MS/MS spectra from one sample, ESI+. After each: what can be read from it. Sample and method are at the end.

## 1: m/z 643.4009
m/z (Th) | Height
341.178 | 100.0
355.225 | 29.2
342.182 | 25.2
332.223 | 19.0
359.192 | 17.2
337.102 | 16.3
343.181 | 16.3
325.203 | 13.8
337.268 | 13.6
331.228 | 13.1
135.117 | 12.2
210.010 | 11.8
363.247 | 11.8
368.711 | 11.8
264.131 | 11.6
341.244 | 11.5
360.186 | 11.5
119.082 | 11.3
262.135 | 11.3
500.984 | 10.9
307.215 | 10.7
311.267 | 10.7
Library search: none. Formula: undetermined. Small ions: 135.117 C10H15+. RT 7.4 min.

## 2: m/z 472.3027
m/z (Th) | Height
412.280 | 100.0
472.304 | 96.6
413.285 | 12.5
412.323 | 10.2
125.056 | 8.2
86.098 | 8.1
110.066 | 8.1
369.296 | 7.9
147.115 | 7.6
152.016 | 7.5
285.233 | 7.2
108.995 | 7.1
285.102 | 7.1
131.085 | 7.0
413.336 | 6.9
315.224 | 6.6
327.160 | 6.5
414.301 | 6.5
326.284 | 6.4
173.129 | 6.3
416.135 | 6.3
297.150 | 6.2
Tentative composition C26H43NNaO5+. RT 7.6 min.
Peaks:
131.085 = C10H11+
326.284 = C23H36N+
412.280 = C24H39NNaO3+
414.301 = C26H40NO3+
472.304 = C26H43NNaO5+ precursor

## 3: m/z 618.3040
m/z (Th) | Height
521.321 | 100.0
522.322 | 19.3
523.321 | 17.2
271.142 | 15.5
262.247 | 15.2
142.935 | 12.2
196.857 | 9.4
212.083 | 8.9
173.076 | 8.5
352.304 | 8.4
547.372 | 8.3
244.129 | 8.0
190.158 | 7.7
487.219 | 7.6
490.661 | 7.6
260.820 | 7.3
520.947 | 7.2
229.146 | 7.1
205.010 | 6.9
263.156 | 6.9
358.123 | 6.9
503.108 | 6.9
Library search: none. Formula: undetermined. RT 9.8 min.

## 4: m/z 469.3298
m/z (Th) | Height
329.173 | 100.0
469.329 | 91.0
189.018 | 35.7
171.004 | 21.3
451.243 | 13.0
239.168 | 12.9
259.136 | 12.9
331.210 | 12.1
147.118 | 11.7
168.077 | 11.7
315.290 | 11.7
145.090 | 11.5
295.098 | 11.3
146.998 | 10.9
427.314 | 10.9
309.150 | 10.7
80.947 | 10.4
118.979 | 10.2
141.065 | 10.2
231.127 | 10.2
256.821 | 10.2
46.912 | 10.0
Tentative composition C28H46NaO4+. This ion alone may not settle the call. RT 10.0 min.

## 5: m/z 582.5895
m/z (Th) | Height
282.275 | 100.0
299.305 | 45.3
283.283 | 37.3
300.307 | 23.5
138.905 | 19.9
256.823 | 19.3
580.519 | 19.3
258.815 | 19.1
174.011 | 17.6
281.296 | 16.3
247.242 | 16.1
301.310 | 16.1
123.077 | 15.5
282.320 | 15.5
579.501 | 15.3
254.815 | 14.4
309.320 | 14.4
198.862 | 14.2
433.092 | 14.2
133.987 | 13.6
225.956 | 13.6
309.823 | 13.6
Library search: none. Formula: undetermined. RT 12.3 min.

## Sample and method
Organism listed for the study: Porites
Instrument: maXis
Study design: Metabolomics of coral and algal interface samples, with Porites coral listed as the organism. Blanks and pooled QC runs are included.
Method: maXis QTOF
Data set: Coral Interface Metabolomics
Tags: Coral
